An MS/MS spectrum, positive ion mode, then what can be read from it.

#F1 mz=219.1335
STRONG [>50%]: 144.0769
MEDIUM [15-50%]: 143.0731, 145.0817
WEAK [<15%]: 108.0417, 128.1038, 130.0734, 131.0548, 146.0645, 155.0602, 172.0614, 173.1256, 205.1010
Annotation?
Best ion formula, uncertain: C9H19N2O4+. This spectrum alone may not be enough to confirm it. Confidence 0.64. It comes off at 70 s.
Chance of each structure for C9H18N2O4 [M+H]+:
- Serylleucine, CC(C)CC(NC(=O)C(N)CO)C(=O)O (10%)
- CC(C)CC(NC(=O)C(O)CN)C(=O)O (3%)
- something else (87%)

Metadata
Source given for the study: animalia
Mass spectrometer: maXis
Preparation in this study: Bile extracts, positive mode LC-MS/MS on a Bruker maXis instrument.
Method: positive mode LC-MS/MS, maXis
Material: bile
Project: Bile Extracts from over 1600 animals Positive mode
Keywords: Bile Acids, Animals, Bile Salts
